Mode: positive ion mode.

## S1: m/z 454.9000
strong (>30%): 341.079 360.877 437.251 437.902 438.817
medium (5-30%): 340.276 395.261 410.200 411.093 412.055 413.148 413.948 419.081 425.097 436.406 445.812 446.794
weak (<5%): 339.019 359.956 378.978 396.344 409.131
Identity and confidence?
Reads as inorganic or metal-containing ion. A better scan would help confirm this. Confidence 0.78. RT 329 s.

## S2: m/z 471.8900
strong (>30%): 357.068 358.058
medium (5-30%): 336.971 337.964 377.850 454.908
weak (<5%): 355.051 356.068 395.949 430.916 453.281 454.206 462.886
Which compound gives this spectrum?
Reads as inorganic or metal-containing ion. A better scan would help confirm this. Confidence 0.78. RT 328 s.

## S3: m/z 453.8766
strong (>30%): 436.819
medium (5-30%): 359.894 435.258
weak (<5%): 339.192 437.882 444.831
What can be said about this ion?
Reads as inorganic or metal-containing ion. Confidence 0.65. RT 343 s.

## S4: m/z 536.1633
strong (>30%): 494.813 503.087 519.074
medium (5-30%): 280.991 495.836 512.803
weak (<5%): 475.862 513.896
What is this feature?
Reads as siloxane background ion. A better scan would help confirm this. Confidence 0.93. RT 336 s.

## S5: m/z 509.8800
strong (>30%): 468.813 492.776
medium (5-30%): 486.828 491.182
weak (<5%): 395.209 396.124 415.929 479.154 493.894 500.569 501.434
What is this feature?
Reads as inorganic or metal-containing ion. A better scan would help confirm this. Confidence 0.78. RT 339 s.

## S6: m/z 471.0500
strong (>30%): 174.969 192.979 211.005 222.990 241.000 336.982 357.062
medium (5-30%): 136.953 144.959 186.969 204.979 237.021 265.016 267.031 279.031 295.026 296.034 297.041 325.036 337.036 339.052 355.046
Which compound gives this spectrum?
Tentative formulas, best first: C18H19N2O9S2+, score 0.31. RT 330 s.

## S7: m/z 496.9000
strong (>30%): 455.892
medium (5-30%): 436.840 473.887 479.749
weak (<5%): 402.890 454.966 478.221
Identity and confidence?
Reads as inorganic or metal-containing ion. Confidence 0.65. RT 325 s.

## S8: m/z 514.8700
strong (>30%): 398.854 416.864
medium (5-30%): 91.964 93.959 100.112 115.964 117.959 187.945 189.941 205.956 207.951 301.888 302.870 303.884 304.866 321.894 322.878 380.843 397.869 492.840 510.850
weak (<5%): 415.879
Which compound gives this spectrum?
Reads as inorganic or metal-containing ion. Confidence 0.80. RT 333 s.

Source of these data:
Organism: Homo sapiens
Acquired on: LTQ Orbitrap Velos
Preparation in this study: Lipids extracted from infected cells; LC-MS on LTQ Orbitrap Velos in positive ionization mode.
Treatment: icSARS-CoV infection
Strain: 2B4
Time: 72 h post-infection
Dose: MOI 5
Material: cells
Method: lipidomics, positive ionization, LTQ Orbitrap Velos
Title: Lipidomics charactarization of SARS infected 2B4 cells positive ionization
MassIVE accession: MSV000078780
